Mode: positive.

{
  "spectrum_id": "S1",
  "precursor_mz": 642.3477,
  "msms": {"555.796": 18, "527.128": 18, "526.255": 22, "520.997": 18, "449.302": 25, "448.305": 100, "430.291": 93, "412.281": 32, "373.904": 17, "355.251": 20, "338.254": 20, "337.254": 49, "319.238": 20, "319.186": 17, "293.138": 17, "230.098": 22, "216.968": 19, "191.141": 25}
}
Ion formula probably C32H52NO12+. Eluted at 4.9 min.

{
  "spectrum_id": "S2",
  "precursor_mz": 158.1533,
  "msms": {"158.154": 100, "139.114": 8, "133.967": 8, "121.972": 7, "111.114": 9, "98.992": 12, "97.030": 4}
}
Ion formula probably C9H20NO+. A better scan would help confirm this. Eluted at 5.5 min.

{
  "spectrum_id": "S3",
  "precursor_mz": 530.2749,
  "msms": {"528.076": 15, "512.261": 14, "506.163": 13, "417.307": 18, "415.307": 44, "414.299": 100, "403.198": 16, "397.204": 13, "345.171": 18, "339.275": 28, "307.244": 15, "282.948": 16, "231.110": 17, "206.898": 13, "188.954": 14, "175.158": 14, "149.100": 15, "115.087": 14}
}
Ion formula probably C26H44NO8S+. A better scan would help confirm this. Eluted at 5.6 min.

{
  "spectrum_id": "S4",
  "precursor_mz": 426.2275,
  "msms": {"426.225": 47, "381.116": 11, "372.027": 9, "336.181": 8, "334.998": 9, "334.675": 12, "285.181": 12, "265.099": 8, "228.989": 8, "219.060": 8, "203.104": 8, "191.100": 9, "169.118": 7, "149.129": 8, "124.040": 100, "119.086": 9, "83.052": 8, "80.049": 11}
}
Ion formula C25H32NO5+; adduct and structure open. A better scan would help confirm this. Eluted at 5.6 min.

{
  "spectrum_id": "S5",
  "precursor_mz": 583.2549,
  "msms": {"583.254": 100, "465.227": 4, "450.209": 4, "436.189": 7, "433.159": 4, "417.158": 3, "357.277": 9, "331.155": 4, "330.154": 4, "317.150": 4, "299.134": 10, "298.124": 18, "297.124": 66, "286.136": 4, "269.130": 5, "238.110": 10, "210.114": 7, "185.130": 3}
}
C33H35N4O6+; most likely C33H34N4O6 as [M+H]+. No structure assigned. Class: Tetrapyrroles and derivatives. Estimated probability 0.84. Eluted at 6.1 min.
Structure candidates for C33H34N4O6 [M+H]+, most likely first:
C=CC1=C(C)C(=O)NC1=Cc1[nH]c(Cc2[nH]c3c(c2CCC(=O)O)C(C)C2=C(C=C)C(=O)NC2=C3)c(CCC(=O)O)c1C: 0.11
none of these: 0.89

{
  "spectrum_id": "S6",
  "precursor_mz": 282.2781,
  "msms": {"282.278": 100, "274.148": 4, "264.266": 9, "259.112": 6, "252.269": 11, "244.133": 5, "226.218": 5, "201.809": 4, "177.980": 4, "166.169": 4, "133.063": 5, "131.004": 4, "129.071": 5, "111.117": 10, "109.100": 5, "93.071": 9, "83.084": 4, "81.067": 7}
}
Losses from the precursor: H2O to 264.266. Ion formula C18H36NO+; adduct and structure open. May be an in-source fragment. Eluted at 7.2 min.

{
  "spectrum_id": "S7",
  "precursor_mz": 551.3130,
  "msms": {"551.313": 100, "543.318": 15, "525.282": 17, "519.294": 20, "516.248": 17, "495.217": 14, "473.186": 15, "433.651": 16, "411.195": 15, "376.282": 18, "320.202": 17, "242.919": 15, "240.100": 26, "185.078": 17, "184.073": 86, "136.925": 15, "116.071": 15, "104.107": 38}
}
By mass alone: 116.071 C5H10NO2+, 104.107 C5H14NO+. No formula scored well. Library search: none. Eluted at 7.5 min.

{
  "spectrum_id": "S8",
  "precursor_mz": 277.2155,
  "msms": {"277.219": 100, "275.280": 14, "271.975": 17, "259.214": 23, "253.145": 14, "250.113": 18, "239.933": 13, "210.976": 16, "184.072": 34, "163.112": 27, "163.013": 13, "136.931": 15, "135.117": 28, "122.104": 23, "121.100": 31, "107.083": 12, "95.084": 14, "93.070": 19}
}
By mass alone: 163.112 C11H15O+, 93.070 C7H9+. No formula scored well. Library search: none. Eluted at 7.8 min.

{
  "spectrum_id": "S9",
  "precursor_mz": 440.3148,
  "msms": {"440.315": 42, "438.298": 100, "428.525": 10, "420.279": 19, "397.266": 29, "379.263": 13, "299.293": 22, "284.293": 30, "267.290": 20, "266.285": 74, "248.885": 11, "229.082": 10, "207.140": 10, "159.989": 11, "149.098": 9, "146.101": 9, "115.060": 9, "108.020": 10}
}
Ion formula probably C28H42NO3+. Eluted at 8.0 min.

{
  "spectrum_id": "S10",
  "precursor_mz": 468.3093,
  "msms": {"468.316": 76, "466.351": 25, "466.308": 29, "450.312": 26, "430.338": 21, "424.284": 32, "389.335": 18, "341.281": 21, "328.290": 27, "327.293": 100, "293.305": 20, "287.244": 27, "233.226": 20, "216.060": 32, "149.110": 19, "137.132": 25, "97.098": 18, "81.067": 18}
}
By mass alone: 137.132 C10H17+. No formula scored well. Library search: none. Eluted at 8.2 min.

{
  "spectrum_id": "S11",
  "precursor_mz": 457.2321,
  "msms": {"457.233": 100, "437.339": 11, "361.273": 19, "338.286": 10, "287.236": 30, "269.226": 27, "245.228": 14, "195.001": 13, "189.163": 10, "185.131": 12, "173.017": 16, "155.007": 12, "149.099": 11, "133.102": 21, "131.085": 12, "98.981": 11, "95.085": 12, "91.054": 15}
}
Ion formula C21H39NaO7P+; adduct and structure open. This ion alone may not settle the call. Eluted at 8.2 min.

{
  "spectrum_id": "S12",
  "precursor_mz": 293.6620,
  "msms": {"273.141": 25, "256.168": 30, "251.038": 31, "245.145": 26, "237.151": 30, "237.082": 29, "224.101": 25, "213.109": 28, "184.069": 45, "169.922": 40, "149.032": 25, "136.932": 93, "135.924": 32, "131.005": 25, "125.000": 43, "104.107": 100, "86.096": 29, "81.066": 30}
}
By mass alone: 86.096 C5H12N+. No formula scored well. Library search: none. Eluted at 8.3 min.

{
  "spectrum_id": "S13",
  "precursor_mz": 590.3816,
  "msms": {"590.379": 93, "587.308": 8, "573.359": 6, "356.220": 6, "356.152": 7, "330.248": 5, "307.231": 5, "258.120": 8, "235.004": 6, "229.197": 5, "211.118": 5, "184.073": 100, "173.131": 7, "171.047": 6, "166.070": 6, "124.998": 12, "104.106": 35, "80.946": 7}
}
Probably PC 22:2, C30H56NO8P, as [M+H]+. Estimated probability 0.74. Eluted at 8.4 min.

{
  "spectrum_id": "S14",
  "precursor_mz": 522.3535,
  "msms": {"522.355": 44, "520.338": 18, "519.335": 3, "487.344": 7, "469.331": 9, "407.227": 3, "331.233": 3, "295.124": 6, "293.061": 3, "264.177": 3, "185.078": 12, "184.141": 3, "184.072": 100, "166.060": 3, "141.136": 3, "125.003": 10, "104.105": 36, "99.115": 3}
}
Ion formula C26H53NO7P+; adduct and structure open. Class: Glycerophospholipids. A better scan would help confirm this. Estimated probability 0.97. Eluted at 8.5 min.

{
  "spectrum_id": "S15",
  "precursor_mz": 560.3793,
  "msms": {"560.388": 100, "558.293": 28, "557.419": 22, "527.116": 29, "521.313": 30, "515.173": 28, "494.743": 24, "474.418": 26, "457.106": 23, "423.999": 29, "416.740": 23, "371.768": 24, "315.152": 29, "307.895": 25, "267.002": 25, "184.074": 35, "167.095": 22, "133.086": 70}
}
By mass alone: 133.086 C6H13O3+. No formula scored well. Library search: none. Eluted at 8.9 min.

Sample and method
Sample origin: Homo sapiens
Instrument: maXis 4G
Preparation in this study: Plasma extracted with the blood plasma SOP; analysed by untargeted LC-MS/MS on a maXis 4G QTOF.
Clinical group: healthy
Material: blood plasma
Study: Nobel twin study blood plasma
Keywords: blood, serum, twins, NAFLD, Cirrhosis
Repository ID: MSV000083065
